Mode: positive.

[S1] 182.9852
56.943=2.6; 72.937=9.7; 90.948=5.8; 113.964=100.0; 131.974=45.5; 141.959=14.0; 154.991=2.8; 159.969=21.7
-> Likely inorganic or metal-containing ion. (p = 0.80). RT = 367 s

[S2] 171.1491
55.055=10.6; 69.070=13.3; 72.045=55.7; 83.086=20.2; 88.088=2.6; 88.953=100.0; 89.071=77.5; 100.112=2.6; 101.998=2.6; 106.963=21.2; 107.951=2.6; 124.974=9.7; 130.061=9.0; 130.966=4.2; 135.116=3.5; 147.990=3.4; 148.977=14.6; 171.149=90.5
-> C9H19N2O+; most likely C9H18N2O as [M+H]+. No structure assigned. (p = 0.87). RT = 368 s.
Fragment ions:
  m/z 55.055 C4H7+ (C5H12N2O lost)
  m/z 69.070 C5H9+ (C4H10N2O lost)
  m/z 72.045 C3H6NO+ (C6H13N lost)
  m/z 83.086 C6H11+ (C3H8N2O lost)
  m/z 89.071 C3H9N2O+ (C6H10 lost)
  m/z 171.149 precursor
Chance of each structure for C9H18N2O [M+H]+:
  3-Cyclohexyl-1,1-dimethylurea, CN(C)C(=O)NC1CCCCC1 0.31
  1-Cyclohexyl-3-ethylurea, CCNC(=O)NC1CCCCC1 0.04
  none of these 0.65

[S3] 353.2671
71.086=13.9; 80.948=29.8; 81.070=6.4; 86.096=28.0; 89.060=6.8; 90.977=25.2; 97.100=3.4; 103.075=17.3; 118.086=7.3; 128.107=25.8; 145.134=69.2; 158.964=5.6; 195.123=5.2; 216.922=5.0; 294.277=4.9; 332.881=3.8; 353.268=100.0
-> Fragments with one fitting formula: 145.134 C7H17N2O+, 128.107 C7H14NO+, 118.086 C5H12NO2+, 103.075 C5H11O2+, 89.060 C4H9O2+, 86.096 C5H12N+, 81.070 C6H9+, 71.086 C5H11+. RT = 370 s

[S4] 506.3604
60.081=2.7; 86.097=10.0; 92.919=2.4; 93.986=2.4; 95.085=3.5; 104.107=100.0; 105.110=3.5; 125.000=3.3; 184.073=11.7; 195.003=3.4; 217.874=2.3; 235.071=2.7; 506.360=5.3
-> Probably LPC O-18:2, C26H52NO6P, as [M+H]+. (p = 0.77). RT = 371 s.
Fragment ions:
  m/z 86.097 C5H12N+
  m/z 104.107 C5H14NO+
  m/z 184.073 C5H15NO4P+
  m/z 506.360 precursor

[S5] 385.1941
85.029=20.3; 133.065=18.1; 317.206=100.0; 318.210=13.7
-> Best ion formula, uncertain: C22H29N2O2S+. RT = 373 s

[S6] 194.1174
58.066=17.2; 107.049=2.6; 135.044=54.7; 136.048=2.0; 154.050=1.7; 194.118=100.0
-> [M]+ of C11H16NO2; best candidate, uncertain: (4-carboxyphenyl)methyl-trimethylazanium, C[N+](C)(C)Cc1ccc(C(=O)O)cc1. (p = 0.58). RT = 374 s.
Fragment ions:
  m/z 58.066 C3H8N+ (C8H8O2 lost)
  m/z 107.049 C7H7O+ (C4H9NO lost)
  m/z 135.044 C8H7O2+ (C3H9N lost)
  m/z 194.118 precursor
Chance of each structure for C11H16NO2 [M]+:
  (4-carboxyphenyl)methyl-trimethylazanium, C[N+](C)(C)Cc1ccc(C(=O)O)cc1 0.58
  (3-carboxyphenyl)methyl-trimethylazanium, C[N+](C)(C)Cc1cccc(C(=O)O)c1 0.06
  none of these 0.36

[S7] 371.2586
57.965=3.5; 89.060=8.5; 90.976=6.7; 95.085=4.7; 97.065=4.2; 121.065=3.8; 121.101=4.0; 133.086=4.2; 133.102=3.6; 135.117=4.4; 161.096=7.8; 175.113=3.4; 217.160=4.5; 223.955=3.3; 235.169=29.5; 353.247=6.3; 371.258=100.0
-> Likely 3-oxochola-4,6-dien-24-oate, CC(CCC(=O)O)C1CCC2C3C=CC4=CC(=O)CCC4(C)C3CCC12C (C24H34O3, [M+H]+). (p = 0.79). RT = 375 s.
Fragment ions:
  m/z 95.085 C7H11+
  m/z 97.065 C6H9O+
  m/z 121.065 C8H9O+
  m/z 121.101 C9H13+
  m/z 133.102 C10H13+
  m/z 135.117 C10H15+
  m/z 161.096 C11H13O+
  m/z 175.113 C12H15O+ (C12H20O2 lost)
  m/z 235.169 C15H23O2+ (C9H12O lost)
  m/z 353.247 C24H33O2+ (H2O lost)
  m/z 371.258 precursor
Chance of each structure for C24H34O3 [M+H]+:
  3-oxochola-4,6-dien-24-oate, CC(CCC(=O)O)C1CCC2C3C=CC4=CC(=O)CCC4(C)C3CCC12C 0.79
  none of these 0.21

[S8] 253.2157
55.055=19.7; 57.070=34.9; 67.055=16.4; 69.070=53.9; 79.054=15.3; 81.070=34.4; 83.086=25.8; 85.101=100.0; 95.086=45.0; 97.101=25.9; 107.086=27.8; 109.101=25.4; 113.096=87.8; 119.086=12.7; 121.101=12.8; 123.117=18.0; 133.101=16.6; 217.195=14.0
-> [M+H-H2O]+ of C16H30O3; best candidate, uncertain: 10-keto palmitic acid, CCCCCCC(=O)CCCCCCCCC(=O)O. Class: Fatty Acyls. (p = 0.58). RT = 380 s.
Fragment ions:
  m/z 55.055 C4H7+ (C12H22O2 lost)
  m/z 57.070 C4H9+ (C12H20O2 lost)
  m/z 67.055 C5H7+ (C11H22O2 lost)
  m/z 69.070 C5H9+ (C11H20O2 lost)
  m/z 79.054 C6H7+ (C10H22O2 lost)
  m/z 81.070 C6H9+ (C10H20O2 lost)
  m/z 83.086 C6H11+ (C10H18O2 lost)
  m/z 85.101 C6H13+ (C10H16O2 lost)
  m/z 95.086 C7H11+ (C9H18O2 lost)
  m/z 97.101 C7H13+ (C9H16O2 lost)
  m/z 107.086 C8H11+ (C8H18O2 lost)
  m/z 109.101 C8H13+ (C8H16O2 lost)
  m/z 113.096 C7H13O+ (C9H16O lost)
  m/z 119.086 C9H11+ (C7H18O2 lost)
  m/z 121.101 C9H13+ (C7H16O2 lost)
  m/z 123.117 C9H15+ (C7H14O2 lost)
  m/z 133.101 C10H13+ (C6H16O2 lost)
  m/z 217.195 C16H25+ (2 H2O lost)
Chance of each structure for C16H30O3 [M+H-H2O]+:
  10-keto palmitic acid, CCCCCCC(=O)CCCCCCCCC(=O)O 0.58
  none of these 0.42

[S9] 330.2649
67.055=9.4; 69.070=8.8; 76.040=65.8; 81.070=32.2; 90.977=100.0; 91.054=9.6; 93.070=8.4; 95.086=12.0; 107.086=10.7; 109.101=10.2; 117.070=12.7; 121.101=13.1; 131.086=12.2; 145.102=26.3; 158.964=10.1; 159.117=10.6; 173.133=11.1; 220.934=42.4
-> C18H36NO4+; most likely C18H35NO4 as [M+H]+. No structure assigned. (p = 0.93). RT = 381 s.
Fragment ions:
  m/z 67.055 C5H7+
  m/z 69.070 C5H9+
  m/z 76.040 C2H6NO2+
  m/z 81.070 C6H9+
  m/z 91.054 C7H7+
  m/z 93.070 C7H9+
  m/z 95.086 C7H11+
  m/z 107.086 C8H11+
  m/z 109.101 C8H13+
  m/z 117.070 C9H9+
  m/z 121.101 C9H13+
  m/z 131.086 C10H11+ (C8H25NO4 lost)
  m/z 145.102 C11H13+ (C7H23NO4 lost)
  m/z 159.117 C12H15+ (C6H21NO4 lost)
  m/z 173.133 C13H17+ (C5H19NO4 lost)

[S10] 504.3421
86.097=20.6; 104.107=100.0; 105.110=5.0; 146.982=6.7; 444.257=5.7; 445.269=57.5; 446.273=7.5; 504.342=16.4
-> Tentatively the lipid LPC O-16:0 (C24H52NO6P, [M+Na]+). (p = 0.64). RT = 386 s.
Fragment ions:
  m/z 86.097 C5H12N+
  m/z 104.107 C5H14NO+
  m/z 146.982 C2H5NaO4P+
  m/z 445.269 C21H43NaO6P+ (C3H9N lost)
  m/z 504.342 precursor

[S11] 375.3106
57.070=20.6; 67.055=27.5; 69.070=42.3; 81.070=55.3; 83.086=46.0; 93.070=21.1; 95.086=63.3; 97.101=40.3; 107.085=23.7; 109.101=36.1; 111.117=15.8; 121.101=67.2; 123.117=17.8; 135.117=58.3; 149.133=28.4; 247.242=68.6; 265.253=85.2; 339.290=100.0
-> Probably MG 18:0;O, C21H42O5, as [M+H]+. (p = 0.87). RT = 386 s.
Fragment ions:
  m/z 57.070 C4H9+
  m/z 67.055 C5H7+
  m/z 69.070 C5H9+
  m/z 81.070 C6H9+
  m/z 83.086 C6H11+
  m/z 93.070 C7H9+
  m/z 95.086 C7H11+
  m/z 97.101 C7H13+
  m/z 107.085 C8H11+
  m/z 109.101 C8H13+
  m/z 111.117 C8H15+
  m/z 121.101 C9H13+
  m/z 123.117 C9H15+
  m/z 135.117 C10H15+
  m/z 149.133 C11H17+
  m/z 247.242 C18H31+ (C3H12O5 lost)
  m/z 265.253 C18H33O+ (C3H10O4 lost)
  m/z 339.290 C21H39O3+ (2 H2O lost)

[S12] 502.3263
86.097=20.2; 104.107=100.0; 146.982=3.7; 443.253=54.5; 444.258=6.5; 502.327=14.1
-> C24H50NNaO6P+; most likely C24H50NO6P as [M+Na]+. No structure assigned. (p = 1.00). RT = 387 s.
Fragment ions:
  m/z 86.097 C5H12N+
  m/z 104.107 C5H14NO+
  m/z 443.253 C21H41NaO6P+ (C3H9N lost)
  m/z 502.327 precursor

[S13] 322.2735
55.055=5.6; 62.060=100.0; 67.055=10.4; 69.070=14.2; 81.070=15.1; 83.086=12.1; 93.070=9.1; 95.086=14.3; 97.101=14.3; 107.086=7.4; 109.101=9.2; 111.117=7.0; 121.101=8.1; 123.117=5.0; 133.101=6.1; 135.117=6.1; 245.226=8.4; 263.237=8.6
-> Tentatively the lipid NAE 18:3 (C20H35NO2, [M+H]+). (p = 0.95). RT = 387 s.
Fragment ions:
  m/z 55.055 C4H7+
  m/z 62.060 C2H8NO+
  m/z 67.055 C5H7+
  m/z 69.070 C5H9+
  m/z 81.070 C6H9+
  m/z 83.086 C6H11+
  m/z 93.070 C7H9+
  m/z 95.086 C7H11+
  m/z 97.101 C7H13+
  m/z 107.086 C8H11+
  m/z 109.101 C8H13+
  m/z 111.117 C8H15+
  m/z 121.101 C9H13+
  m/z 123.117 C9H15+ (C11H21NO2 lost)
  m/z 133.101 C10H13+ (C10H23NO2 lost)
  m/z 135.117 C10H15+ (C10H21NO2 lost)
  m/z 245.226 C18H29+ (C2H7NO2 lost)
  m/z 263.237 C18H31O+ (C2H5NO lost)

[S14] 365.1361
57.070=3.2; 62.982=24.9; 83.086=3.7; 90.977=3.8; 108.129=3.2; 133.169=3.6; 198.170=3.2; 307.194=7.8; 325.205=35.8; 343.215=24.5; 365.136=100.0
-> Best ion formula, uncertain: C20H22NaO5+. A better scan would help confirm this. RT = 389 s

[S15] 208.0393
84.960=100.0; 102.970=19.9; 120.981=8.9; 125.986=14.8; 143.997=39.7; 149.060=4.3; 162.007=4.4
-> Likely calcium adduct ion: CaC7H10N3O2+. (p = 0.80). RT = 390 s

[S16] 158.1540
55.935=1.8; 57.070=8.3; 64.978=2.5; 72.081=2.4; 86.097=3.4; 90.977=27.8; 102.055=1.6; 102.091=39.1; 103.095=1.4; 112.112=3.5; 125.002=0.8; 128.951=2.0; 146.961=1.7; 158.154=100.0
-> C9H20NO+; most likely C9H19NO as [M+H]+. No structure assigned. (p = 0.90). RT = 392 s.
Fragment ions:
  m/z 57.070 C4H9+ (C5H11NO lost)
  m/z 72.081 C4H10N+ (C5H10O lost)
  m/z 86.097 C5H12N+ (C4H8O lost)
  m/z 102.091 C5H12NO+ (C4H8 lost)
  m/z 112.112 C7H14N+ (C2H6O lost)
  m/z 158.154 precursor

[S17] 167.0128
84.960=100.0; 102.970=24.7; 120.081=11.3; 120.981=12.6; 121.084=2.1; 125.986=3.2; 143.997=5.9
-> Likely calcium adduct ion: CaC5H7N2O2+. (p = 0.86). RT = 392 s

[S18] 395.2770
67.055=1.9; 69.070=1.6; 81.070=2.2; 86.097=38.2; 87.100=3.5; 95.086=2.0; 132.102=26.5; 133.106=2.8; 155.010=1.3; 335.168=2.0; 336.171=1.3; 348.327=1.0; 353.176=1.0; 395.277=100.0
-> Fragments with one fitting formula: 132.102 C6H14NO2+, 95.086 C7H11+, 86.097 C5H12N+, 81.070 C6H9+. RT = 393 s

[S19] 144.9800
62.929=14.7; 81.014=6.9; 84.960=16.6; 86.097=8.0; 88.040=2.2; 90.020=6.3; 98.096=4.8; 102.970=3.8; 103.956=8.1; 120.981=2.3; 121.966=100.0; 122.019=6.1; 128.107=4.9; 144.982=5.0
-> Likely inorganic or metal-containing ion. (p = 0.80). RT = 393 s

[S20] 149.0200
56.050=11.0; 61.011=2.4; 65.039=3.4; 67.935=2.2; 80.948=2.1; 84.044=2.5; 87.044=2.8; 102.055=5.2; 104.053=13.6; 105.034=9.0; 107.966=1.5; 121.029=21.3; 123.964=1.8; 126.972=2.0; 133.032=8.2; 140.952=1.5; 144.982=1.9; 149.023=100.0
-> Likely inorganic or metal-containing ion. A better scan would help confirm this. (p = 0.78). RT = 395 s

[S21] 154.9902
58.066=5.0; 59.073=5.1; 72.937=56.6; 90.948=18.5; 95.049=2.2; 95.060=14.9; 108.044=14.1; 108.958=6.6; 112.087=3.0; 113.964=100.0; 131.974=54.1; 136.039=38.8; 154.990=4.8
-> Likely inorganic or metal-containing ion. (p = 0.80). RT = 396 s

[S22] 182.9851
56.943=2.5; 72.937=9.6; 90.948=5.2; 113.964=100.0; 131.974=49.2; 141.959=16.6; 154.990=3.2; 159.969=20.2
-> Likely inorganic or metal-containing ion. (p = 0.80). RT = 399 s

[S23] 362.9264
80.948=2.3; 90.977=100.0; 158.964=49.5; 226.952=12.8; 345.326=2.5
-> Likely salt cluster ion: C5H5O10Na6+. (p = 0.94). RT = 400 s

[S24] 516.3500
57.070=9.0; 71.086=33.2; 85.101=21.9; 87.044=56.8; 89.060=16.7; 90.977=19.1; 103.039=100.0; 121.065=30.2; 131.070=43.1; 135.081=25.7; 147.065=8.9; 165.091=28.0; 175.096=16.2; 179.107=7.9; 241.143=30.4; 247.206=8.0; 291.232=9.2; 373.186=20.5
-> [M+NH4]+ of C27H46O8; a weak lead is CCCCCCCCCc1ccc(OCCOCCOCCOCCOCCOCC(=O)O)cc1 or something close to it. (p = 0.52). RT = 403 s.
Fragment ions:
  m/z 57.070 C4H9+
  m/z 71.086 C5H11+
  m/z 85.101 C6H13+
  m/z 87.044 C4H7O2+
  m/z 103.039 C4H7O3+
  m/z 121.065 C8H9O+
  m/z 131.070 C6H11O3+
  m/z 135.081 C9H11O+
  m/z 147.065 C6H11O4+
  m/z 165.091 C10H13O2+
  m/z 175.096 C8H15O4+
  m/z 179.107 C11H15O2+
  m/z 241.143 C13H21O4+
  m/z 247.206 C17H27O+
  m/z 291.232 C19H31O2+
  m/z 373.186 C18H29O8+ (C9H21N lost)
Chance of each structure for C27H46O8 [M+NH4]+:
  CCCCCCCCCc1ccc(OCCOCCOCCOCCOCCOCC(=O)O)cc1 0.42
  CCC(C)CCC(CC)c1ccc(OCCOCCOCCOCCOCCOCC(=O)O)cc1 0.08
  none of these 0.50

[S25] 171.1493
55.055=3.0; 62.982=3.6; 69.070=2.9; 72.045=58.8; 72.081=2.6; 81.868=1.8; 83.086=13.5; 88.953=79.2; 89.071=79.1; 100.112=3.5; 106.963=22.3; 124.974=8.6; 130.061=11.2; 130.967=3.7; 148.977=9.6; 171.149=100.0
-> C9H19N2O+; most likely C9H18N2O as [M+H]+. No structure assigned. (p = 0.87). RT = 405 s.
Fragment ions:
  m/z 72.045 C3H6NO+ (C6H13N lost)
  m/z 83.086 C6H11+ (C3H8N2O lost)
  m/z 89.071 C3H9N2O+ (C6H10 lost)
  m/z 100.112 C6H14N+ (C3H5NO lost)
  m/z 171.149 precursor
Chance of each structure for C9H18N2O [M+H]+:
  3-Cyclohexyl-1,1-dimethylurea, CN(C)C(=O)NC1CCCCC1 0.31
  1-Cyclohexyl-3-ethylurea, CCNC(=O)NC1CCCCC1 0.04
  none of these 0.65

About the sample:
Organism: Homo sapiens
Mass spectrometer: Q Exactive
Preparation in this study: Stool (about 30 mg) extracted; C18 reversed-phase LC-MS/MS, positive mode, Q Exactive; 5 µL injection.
Sample: method: C18 reversed-phase, positive mode, Q Exactive; material: feces; clinical group: inflammatory bowel disease
Study: SEED - Hyperbaric
Accession: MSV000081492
